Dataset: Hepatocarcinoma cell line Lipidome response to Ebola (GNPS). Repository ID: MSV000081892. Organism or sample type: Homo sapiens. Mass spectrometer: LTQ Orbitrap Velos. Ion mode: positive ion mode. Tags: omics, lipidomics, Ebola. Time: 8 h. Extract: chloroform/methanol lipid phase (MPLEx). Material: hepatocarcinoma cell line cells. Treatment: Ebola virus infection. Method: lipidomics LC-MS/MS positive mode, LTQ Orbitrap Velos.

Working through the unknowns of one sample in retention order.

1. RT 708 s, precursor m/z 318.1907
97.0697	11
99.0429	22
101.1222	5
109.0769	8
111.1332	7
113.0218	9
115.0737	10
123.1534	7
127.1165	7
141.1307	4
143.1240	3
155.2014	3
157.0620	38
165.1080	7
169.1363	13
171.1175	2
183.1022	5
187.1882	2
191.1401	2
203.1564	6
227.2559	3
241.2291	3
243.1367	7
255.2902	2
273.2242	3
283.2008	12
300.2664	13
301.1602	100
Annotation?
Ion formula probably C15H28NO6+. A better scan would help confirm this.

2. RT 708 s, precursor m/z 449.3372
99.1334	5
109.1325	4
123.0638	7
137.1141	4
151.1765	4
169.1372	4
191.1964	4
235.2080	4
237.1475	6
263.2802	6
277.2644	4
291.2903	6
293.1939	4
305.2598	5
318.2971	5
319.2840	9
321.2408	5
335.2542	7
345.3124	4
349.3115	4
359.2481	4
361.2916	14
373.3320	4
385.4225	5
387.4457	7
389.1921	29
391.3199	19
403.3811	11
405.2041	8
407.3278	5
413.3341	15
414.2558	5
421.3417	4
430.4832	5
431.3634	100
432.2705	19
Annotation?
Ion formula probably C26H45N2O4+. A better scan would help confirm this. Much of the strong signal is not assigned to this ion.

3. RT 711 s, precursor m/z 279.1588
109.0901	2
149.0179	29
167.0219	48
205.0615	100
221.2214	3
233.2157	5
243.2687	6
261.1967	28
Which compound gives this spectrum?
The ion is C16H23O4+. A better scan would help confirm this. Much of the strong signal is not assigned to this ion.

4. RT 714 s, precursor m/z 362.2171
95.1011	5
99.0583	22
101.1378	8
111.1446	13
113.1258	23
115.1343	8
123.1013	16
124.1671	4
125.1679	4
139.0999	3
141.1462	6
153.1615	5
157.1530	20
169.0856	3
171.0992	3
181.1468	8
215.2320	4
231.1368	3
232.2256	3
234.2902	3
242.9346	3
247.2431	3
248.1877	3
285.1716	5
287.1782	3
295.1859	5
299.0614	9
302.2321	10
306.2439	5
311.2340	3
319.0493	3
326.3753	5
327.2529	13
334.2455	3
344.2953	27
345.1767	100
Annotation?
The ion is C17H32NO7+. A better scan would help confirm this.

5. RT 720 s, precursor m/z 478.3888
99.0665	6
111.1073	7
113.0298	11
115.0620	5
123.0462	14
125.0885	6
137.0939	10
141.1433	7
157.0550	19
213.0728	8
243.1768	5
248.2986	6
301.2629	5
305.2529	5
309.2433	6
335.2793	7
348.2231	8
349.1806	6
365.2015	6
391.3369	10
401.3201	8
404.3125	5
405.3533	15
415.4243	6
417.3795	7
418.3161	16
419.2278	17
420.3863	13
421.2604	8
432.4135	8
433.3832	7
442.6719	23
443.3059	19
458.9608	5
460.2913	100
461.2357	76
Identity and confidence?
Ion formula probably C29H52NO4+. A better scan would help confirm this. Much of the strong signal is not assigned to this ion.

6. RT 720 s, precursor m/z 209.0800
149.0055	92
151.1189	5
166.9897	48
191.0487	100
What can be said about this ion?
Ion formula probably C11H13O4+. A better scan would help confirm this. Much of the strong signal is not assigned to this ion.

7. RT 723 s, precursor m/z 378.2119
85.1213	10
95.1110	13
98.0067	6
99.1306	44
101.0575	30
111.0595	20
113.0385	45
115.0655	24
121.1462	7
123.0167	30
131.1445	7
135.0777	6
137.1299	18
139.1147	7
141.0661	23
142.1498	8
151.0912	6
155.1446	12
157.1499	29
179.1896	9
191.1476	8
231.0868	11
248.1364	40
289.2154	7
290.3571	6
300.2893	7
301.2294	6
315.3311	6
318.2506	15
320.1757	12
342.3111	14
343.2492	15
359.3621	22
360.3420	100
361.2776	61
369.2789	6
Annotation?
Fragments with one fitting formula: 141.0661 C6H9N2O2+, 113.0385 C9H5+.

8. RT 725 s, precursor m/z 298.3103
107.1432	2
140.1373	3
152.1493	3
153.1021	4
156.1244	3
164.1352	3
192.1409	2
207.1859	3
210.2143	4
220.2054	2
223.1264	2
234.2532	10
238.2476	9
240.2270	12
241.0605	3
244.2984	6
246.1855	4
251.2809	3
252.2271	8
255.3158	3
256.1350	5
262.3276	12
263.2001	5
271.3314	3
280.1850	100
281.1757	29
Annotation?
Ion formula probably C19H40NO+.

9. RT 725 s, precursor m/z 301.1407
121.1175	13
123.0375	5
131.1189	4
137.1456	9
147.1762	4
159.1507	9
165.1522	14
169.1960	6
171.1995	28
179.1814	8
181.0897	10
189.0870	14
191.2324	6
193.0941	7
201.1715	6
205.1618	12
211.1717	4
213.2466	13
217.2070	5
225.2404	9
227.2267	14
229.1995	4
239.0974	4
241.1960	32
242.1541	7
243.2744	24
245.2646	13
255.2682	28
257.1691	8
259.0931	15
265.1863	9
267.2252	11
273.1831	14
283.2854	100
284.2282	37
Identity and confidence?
The ion is C16H22NaO4+. A better scan would help confirm this. Much of the strong signal is not assigned to this ion.

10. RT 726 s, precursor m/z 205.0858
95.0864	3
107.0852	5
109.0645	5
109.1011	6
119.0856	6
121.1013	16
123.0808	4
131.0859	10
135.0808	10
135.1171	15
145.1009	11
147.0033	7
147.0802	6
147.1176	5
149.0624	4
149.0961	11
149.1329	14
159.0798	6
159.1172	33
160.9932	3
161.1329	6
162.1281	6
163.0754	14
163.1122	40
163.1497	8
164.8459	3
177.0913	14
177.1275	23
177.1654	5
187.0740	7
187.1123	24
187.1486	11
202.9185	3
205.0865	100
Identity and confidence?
Ion formula probably C12H13O3+. A better scan would help confirm this.

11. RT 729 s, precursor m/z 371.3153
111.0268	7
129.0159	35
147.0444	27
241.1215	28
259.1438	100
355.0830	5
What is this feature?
Ion formula probably C22H43O4+. A better scan would help confirm this. Much of the strong signal is not assigned to this ion.

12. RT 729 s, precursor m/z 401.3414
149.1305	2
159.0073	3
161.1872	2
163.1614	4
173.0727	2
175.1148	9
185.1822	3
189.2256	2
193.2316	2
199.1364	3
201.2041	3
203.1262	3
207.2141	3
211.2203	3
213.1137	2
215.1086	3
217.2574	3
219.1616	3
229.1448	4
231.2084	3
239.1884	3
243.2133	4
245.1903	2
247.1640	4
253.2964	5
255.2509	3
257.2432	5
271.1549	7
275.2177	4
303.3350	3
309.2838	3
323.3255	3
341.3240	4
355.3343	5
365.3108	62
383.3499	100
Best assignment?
Ion formula probably C27H45O2+. A better scan would help confirm this. Much of the strong signal is not assigned to this ion.

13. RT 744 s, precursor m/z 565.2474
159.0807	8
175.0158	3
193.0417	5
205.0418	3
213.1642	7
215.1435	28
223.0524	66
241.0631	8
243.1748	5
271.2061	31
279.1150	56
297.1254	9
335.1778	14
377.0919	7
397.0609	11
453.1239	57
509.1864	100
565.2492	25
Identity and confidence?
Ion formula probably C29H43O7P2+. (p = 0.58).
Peaks: 159.0807 C11H11O+; 213.1642 C16H21+; 215.1435 C15H19O+; 223.0524 C11H12O3P+; 241.0631 C11H14O4P+; 243.1748 C17H23O+; 271.2061 C19H27O+; 279.1150 C15H20O3P+; 297.1254 C15H22O4P+; 335.1778 C19H28O3P+; 377.0919 C15H23O7P2+ loss of C14H20; 397.0609 C17H19O7P2+ loss of C12H24; 453.1239 C21H27O7P2+ loss of C8H16; 509.1864 C25H35O7P2+ loss of C4H8; 565.2492 precursor

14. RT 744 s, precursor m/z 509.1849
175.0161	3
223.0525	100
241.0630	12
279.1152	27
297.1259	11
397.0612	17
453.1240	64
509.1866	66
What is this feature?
Likely metal adduct ion. (p = 0.66)

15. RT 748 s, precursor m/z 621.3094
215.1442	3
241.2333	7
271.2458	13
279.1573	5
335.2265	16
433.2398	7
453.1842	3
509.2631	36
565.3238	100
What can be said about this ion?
The ion is C33H51O7P2+. A better scan would help confirm this.

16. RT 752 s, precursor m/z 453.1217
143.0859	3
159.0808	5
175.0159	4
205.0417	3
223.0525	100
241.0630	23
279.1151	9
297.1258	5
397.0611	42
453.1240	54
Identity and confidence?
Losses from the precursor: C4H8 to 397.0611. Formula candidates: C21H27O7P2+ 0.35.
